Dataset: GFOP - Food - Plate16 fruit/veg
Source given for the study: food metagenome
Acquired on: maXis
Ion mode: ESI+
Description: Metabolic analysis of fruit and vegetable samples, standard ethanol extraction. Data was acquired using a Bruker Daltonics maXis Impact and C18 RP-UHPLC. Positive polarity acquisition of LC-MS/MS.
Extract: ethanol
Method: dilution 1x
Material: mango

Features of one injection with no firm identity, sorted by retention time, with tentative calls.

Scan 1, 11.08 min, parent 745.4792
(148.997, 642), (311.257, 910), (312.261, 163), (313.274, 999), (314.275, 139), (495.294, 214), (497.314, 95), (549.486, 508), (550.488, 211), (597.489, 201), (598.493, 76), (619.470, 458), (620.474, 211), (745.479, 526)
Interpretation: C41H71NaO8P+; most likely C41H71O8P as [M+Na]+. No structure assigned. This scan alone may not settle the call. Estimated probability 0.79.
Peak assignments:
  148.997 = C2H7NaO4P+
  311.257 = C19H35O3+
  313.274 = C19H37O3+
  497.314 = C29H47NaO3P+
  597.489 = C39H65O4+
  745.479 = precursor
Chance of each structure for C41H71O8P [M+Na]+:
  CCC=CCC=CCC=CCCCCCCCC(=O)OC(COC(=O)CCCCCCCC=CCC=CCCCCC)COP(=O)(O)OCC (0.30)
  none of these (0.70)

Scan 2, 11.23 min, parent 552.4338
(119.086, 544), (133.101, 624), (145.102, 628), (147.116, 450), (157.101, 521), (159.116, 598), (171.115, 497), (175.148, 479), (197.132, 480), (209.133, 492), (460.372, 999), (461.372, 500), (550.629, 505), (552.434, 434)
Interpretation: Mass differences fit C3H9NO2 to 461.372. By mass alone: 159.116 C12H15+, 157.101 C12H13+, 147.116 C11H15+, 133.101 C10H13+, 119.086 C9H11+.

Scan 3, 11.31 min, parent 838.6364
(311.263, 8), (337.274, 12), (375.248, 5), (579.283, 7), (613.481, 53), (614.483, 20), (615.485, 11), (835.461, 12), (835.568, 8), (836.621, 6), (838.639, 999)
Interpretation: Ion formula C46H89NNaO10+; adduct and structure open. This ion alone may not settle the call.

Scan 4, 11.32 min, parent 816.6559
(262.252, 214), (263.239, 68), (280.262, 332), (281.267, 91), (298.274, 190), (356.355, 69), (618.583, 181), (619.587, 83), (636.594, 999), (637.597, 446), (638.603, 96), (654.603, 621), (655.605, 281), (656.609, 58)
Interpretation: Tentatively the lipid HexCer 40:1;O4 (C46H89NO10, [M+H]+). Estimated probability 0.67.
Peak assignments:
  262.252 = C18H32N+
  280.262 = C18H34NO+
  298.274 = C18H36NO2+
  618.583 = C40H76NO3+
  636.594 = C40H78NO4+
  654.603 = C40H80NO5+

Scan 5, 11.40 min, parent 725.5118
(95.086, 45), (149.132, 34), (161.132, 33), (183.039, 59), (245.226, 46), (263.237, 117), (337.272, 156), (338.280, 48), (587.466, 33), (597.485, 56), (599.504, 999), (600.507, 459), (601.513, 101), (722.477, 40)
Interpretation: C41H74O8P+; most likely C41H73O8P as [M+H]+. No structure assigned. Estimated probability 0.98.
Peak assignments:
  95.086 = C7H11+
  245.226 = C18H29+
  263.237 = C18H31O+
  337.272 = C21H37O3+
  599.504 = C39H67O4+
Chance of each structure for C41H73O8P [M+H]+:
  CCCCCC=CCC=CCCCCCCCC(=O)OCC(COP(=O)(O)OCC)OC(=O)CCCCCCCC=CCC=CCCCCC (0.30)
  CCC=CCC=CCC=CCCCCCCCCCC(=O)OC(COC(=O)CCCCCCCC=CCCCCCC)COP(=O)(O)OCC (0.09)
  none of these (0.61)

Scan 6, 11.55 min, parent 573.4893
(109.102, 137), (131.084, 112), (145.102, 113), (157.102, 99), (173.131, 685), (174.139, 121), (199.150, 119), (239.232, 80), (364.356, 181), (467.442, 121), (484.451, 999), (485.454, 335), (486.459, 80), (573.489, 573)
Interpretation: By mass alone: 145.102 C11H13+.

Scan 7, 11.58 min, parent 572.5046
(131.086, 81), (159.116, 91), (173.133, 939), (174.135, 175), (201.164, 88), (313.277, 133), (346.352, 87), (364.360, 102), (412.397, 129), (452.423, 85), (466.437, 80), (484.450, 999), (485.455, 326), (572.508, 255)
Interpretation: By mass alone: 173.133 C13H17+.

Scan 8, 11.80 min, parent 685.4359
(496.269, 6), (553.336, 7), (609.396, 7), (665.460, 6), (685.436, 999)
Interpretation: Ion formula probably C42H63NaO4P+. This ion alone may not settle the call.
